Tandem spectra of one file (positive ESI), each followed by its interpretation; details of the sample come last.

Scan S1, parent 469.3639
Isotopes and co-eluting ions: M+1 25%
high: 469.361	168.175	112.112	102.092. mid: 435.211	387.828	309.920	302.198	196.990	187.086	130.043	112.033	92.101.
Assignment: Tentative formulas, best first: C26H49N2O5+ 0.42. Small ions: 168.175 C11H22N+, 112.112 C7H14N+, 102.092 C5H12NO+. Retention time: 0.5 min. CE 30.

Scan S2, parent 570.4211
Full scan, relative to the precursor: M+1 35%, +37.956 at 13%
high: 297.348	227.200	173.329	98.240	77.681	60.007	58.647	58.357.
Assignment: Best ion formula, uncertain: C28H60NO10+. Some main peaks are unassigned, so the spectrum may be mixed. Retention time: 1.5 min. CE 30.

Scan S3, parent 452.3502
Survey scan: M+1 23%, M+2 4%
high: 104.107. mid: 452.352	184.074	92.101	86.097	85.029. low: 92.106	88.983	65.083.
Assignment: Best ion formula, uncertain: C23H51NO5P+. Retention time: 1.8 min. CE 30.
Peak formulas, by exact mass: 85.029 C4H5O2+ | 86.097 C5H12N+ | 104.107 C5H14NO+ | 184.074 C5H15NO4P+ | 452.352 precursor

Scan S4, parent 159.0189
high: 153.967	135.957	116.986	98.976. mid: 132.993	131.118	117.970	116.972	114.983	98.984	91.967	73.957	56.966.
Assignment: Likely inorganic or metal-containing ion. The spectrum may be mixed. Retention time: 0.2 min. CE 30.

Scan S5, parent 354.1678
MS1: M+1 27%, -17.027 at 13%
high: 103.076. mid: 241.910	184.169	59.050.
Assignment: Best ion formula, uncertain: C19H25NNaO4+. Retention time: 0.4 min. CE 30.
Chance of each structure for C19H25NO4 [M+Na]+: Neopynamin, CC(C)=CC1C(C(=O)OCN2C(=O)C3=C(CCCC3)C2=O)C1(C)C, p=0.10 | none of these, p=0.90
Peak formulas, by exact mass: 59.050 C3H7O+ | 103.076 C5H11O2+ | 184.169 C11H22NO+

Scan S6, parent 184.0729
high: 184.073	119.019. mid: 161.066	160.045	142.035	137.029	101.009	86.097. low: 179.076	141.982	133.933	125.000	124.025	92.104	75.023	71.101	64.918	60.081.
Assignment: Ion formula C5H15NO4P+; adduct and structure open. May be an in-source fragment. Some main peaks are unassigned, so the spectrum may be mixed. The spectrum may be mixed. Retention time: 2.0 min. CE 30.

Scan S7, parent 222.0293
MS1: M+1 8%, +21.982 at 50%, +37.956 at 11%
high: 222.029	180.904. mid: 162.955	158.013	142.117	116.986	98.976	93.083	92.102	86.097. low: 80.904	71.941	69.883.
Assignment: Ion formula C5H14KNO4P+; adduct and structure open. Another ion of the same compound would help confirm this. Retention time: 0.4 min. CE 30.

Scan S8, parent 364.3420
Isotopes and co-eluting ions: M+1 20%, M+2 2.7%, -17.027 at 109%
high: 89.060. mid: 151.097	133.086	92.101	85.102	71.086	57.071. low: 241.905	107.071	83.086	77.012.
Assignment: [M+NH4]+ of C20H42O4; a weak lead is 2-[2-(2-tetradecoxyethoxy)ethoxy]ethanol, CCCCCCCCCCCCCCOCCOCCOCCO or something close to it. Retention time: 1.6 min. CE 30.
Chance of each structure for C20H42O4 [M+NH4]+: 2-[2-(2-tetradecoxyethoxy)ethoxy]ethanol, CCCCCCCCCCCCCCOCCOCCOCCO, p=0.58 | none of these, p=0.42
Peak formulas, by exact mass: 57.071 C4H9+ | 71.086 C5H11+ | 83.086 C6H11+ | 85.102 C6H13+ | 107.071 C4H11O3+ | 151.097 C6H15O4+

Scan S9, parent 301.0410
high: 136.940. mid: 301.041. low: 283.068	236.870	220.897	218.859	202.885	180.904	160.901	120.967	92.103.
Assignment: Likely inorganic or metal-containing ion. The spectrum may be mixed. Retention time: 0.4 min. CE 30.

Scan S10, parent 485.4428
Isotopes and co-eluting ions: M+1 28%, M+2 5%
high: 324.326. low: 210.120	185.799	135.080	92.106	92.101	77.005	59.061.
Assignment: Tentative formulas, best first: C27H57N4O3+ 0.69. The first would be C27H56N4O3 as [M+H]+. Under C27H57N4O3+: fragments: 135.080 C9H11O+, 59.061 C2H7N2+. Retention time: 2.0 min. CE 30.

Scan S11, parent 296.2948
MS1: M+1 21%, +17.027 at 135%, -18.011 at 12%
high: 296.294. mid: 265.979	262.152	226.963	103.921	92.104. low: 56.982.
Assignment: Ion formula C19H38NO+; adduct and structure open. May be an in-source fragment. Retention time: 1.7 min. CE 30.

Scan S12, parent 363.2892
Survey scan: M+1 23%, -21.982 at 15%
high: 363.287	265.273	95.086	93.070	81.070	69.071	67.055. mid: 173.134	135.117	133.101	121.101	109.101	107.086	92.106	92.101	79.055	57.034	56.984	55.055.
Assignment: Small ions: 135.117 C10H15+, 133.101 C10H13+, 121.101 C9H13+, 109.101 C8H13+, 107.086 C8H11+, 95.086 C7H11+, 93.070 C7H9+, 81.070 C6H9+, 79.055 C6H7+, 69.071 C5H9+. Retention time: 1.4 min. CE 30.

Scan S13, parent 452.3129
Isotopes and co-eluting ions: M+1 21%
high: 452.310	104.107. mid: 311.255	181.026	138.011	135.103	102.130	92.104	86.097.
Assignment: Small ions: 104.107 C5H14NO+, 86.097 C5H12N+. Retention time: 1.4 min. CE 30.

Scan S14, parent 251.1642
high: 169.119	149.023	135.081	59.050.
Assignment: Best ion formula, uncertain: C15H23O3+. The spectrum may be mixed. Retention time: 0.2 min. CE 30.
Peak formulas, by exact mass: 59.050 C3H7O+ | 135.081 C9H11O+

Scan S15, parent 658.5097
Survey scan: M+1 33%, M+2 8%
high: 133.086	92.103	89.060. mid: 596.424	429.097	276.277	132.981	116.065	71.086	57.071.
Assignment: C33H72NO11+; most likely C33H68O11 as [M+NH4]+. No structure assigned. Retention time: 1.6 min. CE 30.
Chance of each structure for C33H68O11 [M+NH4]+: C13-Alcohol-10-ethoxylate, CCCCCCCCCCCCCOCCOCCOCCOCCOCCOCCOCCOCCOCCOCCO, p=0.14 | none of these, p=0.86
Peak formulas, by exact mass: 57.071 C4H9+ | 71.086 C5H11+ | 89.060 C4H9O2+ | 133.086 C6H13O3+

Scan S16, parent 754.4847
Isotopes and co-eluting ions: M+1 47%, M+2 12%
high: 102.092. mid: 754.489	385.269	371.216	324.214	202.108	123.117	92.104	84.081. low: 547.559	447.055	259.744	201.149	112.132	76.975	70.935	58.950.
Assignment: Small ions: 123.117 C9H15+, 102.092 C5H12NO+, 84.081 C5H10N+. Retention time: 1.4 min. CE 30.

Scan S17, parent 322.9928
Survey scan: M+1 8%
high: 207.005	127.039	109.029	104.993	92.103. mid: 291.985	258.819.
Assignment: Ion formula C6H13O11P2+; adduct and structure open. A better scan would help confirm this. Some main peaks are unassigned, so the spectrum may be mixed. Retention time: 1.1 min. CE 30.

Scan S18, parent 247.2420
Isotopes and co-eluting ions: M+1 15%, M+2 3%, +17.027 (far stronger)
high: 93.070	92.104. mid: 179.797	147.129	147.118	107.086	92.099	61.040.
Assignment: Best ion formula, uncertain: C18H31+. A better scan would help confirm this. Some main peaks are unassigned, so the spectrum may be mixed. Retention time: 1.5 min. CE 30.

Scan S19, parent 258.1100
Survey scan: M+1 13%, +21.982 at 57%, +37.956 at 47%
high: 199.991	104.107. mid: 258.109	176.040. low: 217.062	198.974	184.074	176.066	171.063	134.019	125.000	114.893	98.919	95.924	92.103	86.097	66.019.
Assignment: Ion formula C8H21NO6P+; adduct and structure open. Class: Glycerophospholipids. A better scan would help confirm this. Retention time: 0.3 min. CE 30.
Peak formulas, by exact mass: 86.097 C5H12N+ | 104.107 C5H14NO+ | 125.000 C2H6O4P+ | 258.109 precursor

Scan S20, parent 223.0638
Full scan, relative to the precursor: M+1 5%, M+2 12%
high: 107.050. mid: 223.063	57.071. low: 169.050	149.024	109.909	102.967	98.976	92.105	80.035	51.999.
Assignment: Small ions: 107.050 C7H7O+. Retention time: 0.6 min. CE 30.

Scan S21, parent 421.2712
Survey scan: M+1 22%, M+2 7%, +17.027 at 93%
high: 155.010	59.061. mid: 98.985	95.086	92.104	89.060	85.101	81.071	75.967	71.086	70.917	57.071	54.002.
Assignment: Best ion formula, uncertain: C21H42O6P+. Retention time: 1.9 min. CE 30.
Chance of each structure for C21H41O6P [M+H]+: CPA(18:0/0:0), CCCCCCCCCCCCCCCCCC(=O)OCC1COP(=O)(O)O1, p=0.29 | none of these, p=0.71
Peak formulas, by exact mass: 57.071 C4H9+ | 71.086 C5H11+ | 81.071 C6H9+ | 85.101 C6H13+ | 95.086 C7H11+ | 98.985 H4O4P+ | 155.010 C3H8O5P+

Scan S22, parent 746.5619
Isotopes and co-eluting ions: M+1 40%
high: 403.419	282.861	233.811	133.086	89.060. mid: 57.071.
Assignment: Best ion formula, uncertain: C37H80NO13+. Retention time: 1.6 min. CE 30.
Peak formulas, by exact mass: 57.071 C4H9+ | 89.060 C4H9O2+ | 133.086 C6H13O3+

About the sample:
Organism or sample type: Homo sapiens
MS platform: Thermo Q Exactive Orbitrap
Material: cultured CD34+-derived reticulocytes
Extract: MeOH:MeCN:H2O (5:3:2)
Method: lipidomics, positive mode
Study: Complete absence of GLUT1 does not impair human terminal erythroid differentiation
